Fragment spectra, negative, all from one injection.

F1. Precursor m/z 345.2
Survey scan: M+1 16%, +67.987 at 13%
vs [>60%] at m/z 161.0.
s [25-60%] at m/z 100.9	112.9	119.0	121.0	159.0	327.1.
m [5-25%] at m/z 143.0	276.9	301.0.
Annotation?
Tentative composition C16H25O8-. The call may need more than this one scan. Retention 27.3 min. CE 35.

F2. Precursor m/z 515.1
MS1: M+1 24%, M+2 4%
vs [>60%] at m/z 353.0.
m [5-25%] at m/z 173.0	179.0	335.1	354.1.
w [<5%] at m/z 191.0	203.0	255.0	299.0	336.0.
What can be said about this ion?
Tentatively 3,4-di-O-caffeoylquinic acid, O=C(C=Cc1ccc(O)c(O)c1)OC1CC(O)(C(=O)O)CC(O)C1OC(=O)C=Cc1ccc(O)c(O)c1 (C25H24O12, [M-H]-). The call may need more than this one scan. Confidence 0.54. Retention 31.2 min. CE 35.
Chance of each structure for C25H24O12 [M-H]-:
3,4-di-O-caffeoylquinic acid, O=C(C=Cc1ccc(O)c(O)c1)OC1CC(O)(C(=O)O)CC(O)C1OC(=O)C=Cc1ccc(O)c(O)c1, p=54%
Isochlorogenic acid A, O=C(C=Cc1ccc(O)c(O)c1)OC1CC(O)(C(=O)O)CC(OC(=O)C=Cc2ccc(O)c(O)c2)C1O, p=4%
something else, p=42%

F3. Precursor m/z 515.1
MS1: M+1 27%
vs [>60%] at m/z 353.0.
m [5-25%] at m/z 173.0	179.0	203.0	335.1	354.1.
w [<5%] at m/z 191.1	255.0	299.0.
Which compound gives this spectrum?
Tentative composition C25H23O12-. The call may need more than this one scan. Retention 31.8 min. CE 35.

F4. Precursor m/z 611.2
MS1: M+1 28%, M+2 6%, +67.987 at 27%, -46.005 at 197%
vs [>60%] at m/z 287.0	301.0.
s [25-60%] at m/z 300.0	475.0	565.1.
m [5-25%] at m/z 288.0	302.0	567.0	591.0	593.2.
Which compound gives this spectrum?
Tentative composition C27H31O16-. The call may need more than this one scan. Confidence 0.61. Retention 32.8 min. CE 35.

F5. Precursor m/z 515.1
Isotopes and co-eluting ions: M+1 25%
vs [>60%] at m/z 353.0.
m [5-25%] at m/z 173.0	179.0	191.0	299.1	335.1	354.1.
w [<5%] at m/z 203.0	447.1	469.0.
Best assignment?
Tentative composition C25H23O12-. The call may need more than this one scan. Retention 42.0 min. CE 35.

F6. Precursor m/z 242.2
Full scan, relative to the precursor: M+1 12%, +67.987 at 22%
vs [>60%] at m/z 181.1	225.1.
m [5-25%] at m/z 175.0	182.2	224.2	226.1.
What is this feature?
Tentative composition C13H24NO3-. The call may need more than this one scan. Retention 51.1 min. CE 35.

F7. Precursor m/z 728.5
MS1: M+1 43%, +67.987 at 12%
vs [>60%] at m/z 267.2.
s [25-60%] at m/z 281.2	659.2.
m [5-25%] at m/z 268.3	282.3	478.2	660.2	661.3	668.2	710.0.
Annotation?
Tentative composition C40H75NO8P-. The call may need more than this one scan. Retention 58.5 min. CE 35.

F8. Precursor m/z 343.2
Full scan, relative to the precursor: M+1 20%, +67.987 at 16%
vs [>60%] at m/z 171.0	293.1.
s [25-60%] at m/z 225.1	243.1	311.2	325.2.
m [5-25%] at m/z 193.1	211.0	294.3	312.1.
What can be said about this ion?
Tentative composition C19H35O5-. The call may need more than this one scan. Retention 58.9 min. CE 35.

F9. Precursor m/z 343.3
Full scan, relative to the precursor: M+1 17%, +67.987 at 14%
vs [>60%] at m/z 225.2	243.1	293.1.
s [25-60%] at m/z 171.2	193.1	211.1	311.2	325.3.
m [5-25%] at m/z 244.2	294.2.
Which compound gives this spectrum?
Tentative composition C19H35O5-. The call may need more than this one scan. Retention 60.0 min. CE 35.

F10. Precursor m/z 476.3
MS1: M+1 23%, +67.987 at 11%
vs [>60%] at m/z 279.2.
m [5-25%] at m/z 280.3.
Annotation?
Tentative composition C23H43NO7P-. The call may need more than this one scan. Confidence 0.75. Retention 66.9 min. CE 35.

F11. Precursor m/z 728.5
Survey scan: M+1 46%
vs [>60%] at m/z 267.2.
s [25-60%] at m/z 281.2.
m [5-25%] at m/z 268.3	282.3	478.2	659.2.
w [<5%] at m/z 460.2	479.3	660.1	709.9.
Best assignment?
Tentative composition C40H75NO8P-. The call may need more than this one scan. Retention 68.5 min. CE 35.

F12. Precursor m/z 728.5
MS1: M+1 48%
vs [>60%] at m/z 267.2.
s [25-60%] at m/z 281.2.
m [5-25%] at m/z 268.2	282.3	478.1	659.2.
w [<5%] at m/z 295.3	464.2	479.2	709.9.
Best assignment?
Tentative composition C40H75NO8P-. The call may need more than this one scan. Confidence 0.78. Retention 69.2 min. CE 35.

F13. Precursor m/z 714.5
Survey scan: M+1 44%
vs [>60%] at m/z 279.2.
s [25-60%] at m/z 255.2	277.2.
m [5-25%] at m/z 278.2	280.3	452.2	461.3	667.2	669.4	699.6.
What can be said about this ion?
Tentative composition C39H73NO8P-. The call may need more than this one scan. Confidence 0.51. Retention 79.0 min. CE 35.

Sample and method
MS platform: Thermo Scientific LTQ FT
Accession: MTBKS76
